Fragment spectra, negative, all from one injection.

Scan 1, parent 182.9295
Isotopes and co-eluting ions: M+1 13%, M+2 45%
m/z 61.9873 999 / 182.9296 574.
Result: Likely inorganic or metal-containing ion. A better scan would help confirm this. (p = 0.78). Retention 444 s. CE 40.

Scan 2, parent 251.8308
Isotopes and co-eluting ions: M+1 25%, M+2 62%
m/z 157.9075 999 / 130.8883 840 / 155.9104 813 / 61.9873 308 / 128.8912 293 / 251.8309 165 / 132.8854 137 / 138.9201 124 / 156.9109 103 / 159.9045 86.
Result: Likely inorganic or metal-containing ion. (p = 0.80). Retention 444 s. CE 40.

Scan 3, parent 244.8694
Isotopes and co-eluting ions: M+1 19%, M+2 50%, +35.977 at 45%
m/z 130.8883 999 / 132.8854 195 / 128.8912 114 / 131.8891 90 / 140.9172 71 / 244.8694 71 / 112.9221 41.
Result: Likely inorganic or metal-containing ion. (p = 0.80). Retention 444 s. CE 40.

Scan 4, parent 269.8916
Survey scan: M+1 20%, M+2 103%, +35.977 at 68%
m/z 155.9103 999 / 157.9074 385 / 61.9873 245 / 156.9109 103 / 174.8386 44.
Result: Likely inorganic or metal-containing ion. (p = 0.80). Retention 444 s. CE 40.

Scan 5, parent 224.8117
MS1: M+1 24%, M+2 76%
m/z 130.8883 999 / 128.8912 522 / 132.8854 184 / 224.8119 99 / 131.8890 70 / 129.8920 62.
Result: Likely inorganic or metal-containing ion. (p = 0.80). Retention 445 s. CE 40.

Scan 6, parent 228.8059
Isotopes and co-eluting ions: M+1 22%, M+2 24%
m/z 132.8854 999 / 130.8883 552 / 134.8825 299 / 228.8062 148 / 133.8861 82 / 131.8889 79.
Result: Likely inorganic or metal-containing ion. (p = 0.80). Retention 445 s. CE 40.

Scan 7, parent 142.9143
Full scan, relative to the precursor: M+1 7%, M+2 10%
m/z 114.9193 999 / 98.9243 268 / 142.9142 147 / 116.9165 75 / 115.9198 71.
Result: Likely inorganic or metal-containing ion. (p = 0.80). Retention 445 s. CE 40.

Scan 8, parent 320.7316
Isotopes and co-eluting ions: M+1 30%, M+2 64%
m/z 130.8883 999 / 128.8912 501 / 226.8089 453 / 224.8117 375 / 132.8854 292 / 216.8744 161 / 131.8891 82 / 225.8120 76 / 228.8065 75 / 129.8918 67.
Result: Likely inorganic or metal-containing ion. (p = 0.80). Retention 445 s. CE 40.

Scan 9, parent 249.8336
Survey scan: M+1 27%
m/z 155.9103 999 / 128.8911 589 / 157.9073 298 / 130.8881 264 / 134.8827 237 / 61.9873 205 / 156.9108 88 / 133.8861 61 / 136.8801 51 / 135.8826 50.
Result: Likely inorganic or metal-containing ion. (p = 0.80). Retention 445 s. CE 40.

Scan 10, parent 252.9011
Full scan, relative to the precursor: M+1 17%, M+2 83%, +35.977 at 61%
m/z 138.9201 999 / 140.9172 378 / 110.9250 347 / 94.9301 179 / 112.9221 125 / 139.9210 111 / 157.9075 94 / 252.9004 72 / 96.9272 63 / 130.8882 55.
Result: Likely inorganic or metal-containing ion. (p = 0.80). Retention 445 s. CE 40.

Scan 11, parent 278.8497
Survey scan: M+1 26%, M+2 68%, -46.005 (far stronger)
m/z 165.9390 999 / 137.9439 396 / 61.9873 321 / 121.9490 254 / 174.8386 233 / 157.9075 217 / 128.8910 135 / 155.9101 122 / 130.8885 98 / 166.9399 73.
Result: Likely inorganic or metal-containing ion. (p = 0.80). Retention 445 s. CE 40.

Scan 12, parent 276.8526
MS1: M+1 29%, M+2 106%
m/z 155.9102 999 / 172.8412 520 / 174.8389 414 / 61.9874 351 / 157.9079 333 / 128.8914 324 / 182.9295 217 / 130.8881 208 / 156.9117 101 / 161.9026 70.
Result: Likely inorganic or metal-containing ion. (p = 0.80). Retention 445 s. CE 40.

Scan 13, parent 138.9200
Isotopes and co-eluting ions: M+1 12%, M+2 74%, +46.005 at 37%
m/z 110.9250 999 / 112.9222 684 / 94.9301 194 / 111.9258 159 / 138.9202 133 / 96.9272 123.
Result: Likely inorganic or metal-containing ion. (p = 0.80). Retention 445 s. CE 40.

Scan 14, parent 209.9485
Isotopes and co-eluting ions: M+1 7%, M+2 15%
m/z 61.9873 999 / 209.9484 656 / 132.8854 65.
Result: Likely inorganic or metal-containing ion. A better scan would help confirm this. (p = 0.78). Retention 445 s. CE 40.

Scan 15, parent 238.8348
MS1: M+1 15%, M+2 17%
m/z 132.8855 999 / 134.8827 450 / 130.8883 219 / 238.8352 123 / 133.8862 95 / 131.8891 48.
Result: Likely inorganic or metal-containing ion. (p = 0.80). Retention 445 s. CE 40.

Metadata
Species: Homo sapiens
MS platform: Thermo Orbitrap Exploris 120
Study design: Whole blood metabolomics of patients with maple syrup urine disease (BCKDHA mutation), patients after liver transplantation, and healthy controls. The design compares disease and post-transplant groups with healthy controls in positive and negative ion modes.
Material: whole blood
Method: negative ion mode, C18
Sample: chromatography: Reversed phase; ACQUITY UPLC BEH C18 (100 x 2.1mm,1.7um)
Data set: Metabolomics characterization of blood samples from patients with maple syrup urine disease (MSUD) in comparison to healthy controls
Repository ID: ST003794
